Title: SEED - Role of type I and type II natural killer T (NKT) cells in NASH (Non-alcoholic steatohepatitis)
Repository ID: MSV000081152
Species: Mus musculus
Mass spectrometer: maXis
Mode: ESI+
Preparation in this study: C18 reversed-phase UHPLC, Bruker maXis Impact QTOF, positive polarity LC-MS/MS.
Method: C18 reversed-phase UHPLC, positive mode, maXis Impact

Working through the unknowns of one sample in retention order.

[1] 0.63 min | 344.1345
[86.0966,19](C5H12N+) [119.0493,23](C8H7O+) [123.0438,77](C7H7O2+) [136.0756,82](C8H10NO+) [147.0436,35](C9H7O2+) [148.0756,82](C9H10NO+) [160.0736,20] [165.0551,67](C9H9O3+) [182.0802,41] [194.0827,22] [280.1181,100](C14H18NO5+ loss of CH2O2 + H2O) [281.1218,19] [308.1140,85](C15H18NO6+ loss of 2 H2O) [326.1238,66](C15H20NO7+ loss of H2O)
Interpretation: Likely N-Fructosyl tyrosine, O=C(O)C(Cc1ccc(O)cc1)NCC1(O)OC(CO)C(O)C1O or a close isomer (C15H21NO8, [M+H]+). Likely class: Carboxylic acids and derivatives.
Structure candidates for C15H21NO8 [M+H]+, most likely first: 0.16 N-(1-deoxy-fructopyranos-1-yl)-tyrosine betaine, O=C(O)C(Cc1ccc(O)cc1)NCC1(O)OCC(O)C(O)C1O; 0.16 N-Fructosyl tyrosine, O=C(O)C(Cc1ccc(O)cc1)NCC1(O)OC(CO)C(O)C1O; 0.04 O=C(O)C(Cc1ccc(O)cc1)NCC(=O)C(O)C(O)C(O)CO; 0.64 other

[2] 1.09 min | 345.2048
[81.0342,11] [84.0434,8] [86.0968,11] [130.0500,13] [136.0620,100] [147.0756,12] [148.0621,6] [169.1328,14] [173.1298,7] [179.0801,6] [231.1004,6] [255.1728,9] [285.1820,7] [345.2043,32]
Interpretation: Low-mass fragments fit 148.0621 C6H6N5+, 136.0620 C5H6N5+, 130.0500 C5H8NO3+, 86.0968 C5H12N+, 81.0342 C5H5O+. Often a marker: 136.0620 (protonated adenine); isomers are possible. Formula: undetermined. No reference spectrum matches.

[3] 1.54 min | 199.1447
[109.0764,71](C6H9N2+ loss of C4H10O2) [122.0839,9] [123.0913,15](C7H11N2+ loss of C3H8O2) [138.0785,12](C7H10N2O+•) [138.1145,17] [151.0862,10](C8H11N2O+ loss of C2H8O) [152.1317,100] [153.1374,37] [156.9629,7] [158.9699,14] [174.9740,17] [176.9793,18] [181.1343,80](C10H17N2O+ loss of H2O) [182.1342,9]
Interpretation: Tentative composition C10H19N2O2+. This spectrum alone may not be enough to confirm it.

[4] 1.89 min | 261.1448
[84.0451,100](C4H6NO+) [84.0820,7] [84.9613,5] [86.0969,51](C5H12N+) [102.0553,23](C4H8NO2+) [129.0655,7](C5H9N2O2+) [130.0510,5](C5H8NO3+) [132.1023,31](C6H14NO2+) [143.1169,7] [197.1276,20] [198.9298,6] [234.9493,14] [244.9328,8] [252.9653,6]
Interpretation: Tentative composition C11H21N2O5+. This spectrum alone may not be enough to confirm it.

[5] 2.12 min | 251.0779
[137.0105,2] [137.0461,100](C5H5N4O+) [138.0504,6] [152.9535,2] [198.9314,5] [216.0776,4] [216.9394,6] [234.9526,26]
Interpretation: Tentative composition C10H11N4O4+.
Structure candidates, most likely first: 0.10 O=c1[nH]cnc2c1ncn2C1C=C(O)C(CO)O1 as [M+H]+ (in silico); 0.07 Inosine, O=c1nc[nH]c2c1ncn2C1OC(CO)C(O)C1O as [M+H-H2O]+; 0.07 O=c1[nH]cnc2c1ncn2C1OC(CO)=CC1O as [M+H]+; 0.76 other

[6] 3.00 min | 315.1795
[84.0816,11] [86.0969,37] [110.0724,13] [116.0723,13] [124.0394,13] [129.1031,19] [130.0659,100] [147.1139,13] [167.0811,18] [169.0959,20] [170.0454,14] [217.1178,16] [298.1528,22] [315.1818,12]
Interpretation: Losses from the precursor: NH3 to 298.1528. Low-mass fragments fit 130.0659 C9H8N+, 129.1031 C6H13N2O+, 124.0394 C6H6NO2+, 86.0969 C5H12N+, 84.0816 C5H10N+. Often a marker: 130.0659 (indole methylene), 86.0969 (leucine or isoleucine immonium); isomers are possible. Formula candidates: C15H24N4NaO2+ (score 0.11, explains 74%). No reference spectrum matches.

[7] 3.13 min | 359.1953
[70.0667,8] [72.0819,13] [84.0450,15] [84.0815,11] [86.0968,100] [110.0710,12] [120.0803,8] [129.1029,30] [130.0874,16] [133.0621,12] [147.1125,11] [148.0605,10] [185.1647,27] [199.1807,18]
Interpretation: Low-mass fragments fit 147.1125 C6H15N2O2+, 129.1029 C6H13N2O+, 110.0710 C5H8N3+, 86.0968 C5H12N+, 84.0815 C5H10N+, 84.0450 C4H6NO+. Often a marker: 86.0968 (leucine or isoleucine immonium); isomers are possible. Formula: undetermined. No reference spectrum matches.

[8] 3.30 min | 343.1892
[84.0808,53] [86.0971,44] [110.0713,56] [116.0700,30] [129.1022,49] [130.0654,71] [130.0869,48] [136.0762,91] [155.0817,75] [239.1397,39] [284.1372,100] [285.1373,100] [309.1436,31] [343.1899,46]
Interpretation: Low-mass fragments fit 155.0817 C7H11N2O2+, 136.0762 C8H10NO+, 130.0869 C6H12NO2+, 130.0654 C9H8N+, 110.0713 C5H8N3+, 86.0971 C5H12N+, 84.0808 C5H10N+. Often a marker: 136.0762 (tyrosine immonium), 130.0654 (indole methylene), 110.0713 (histidine immonium); isomers are possible. Formula: undetermined. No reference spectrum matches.
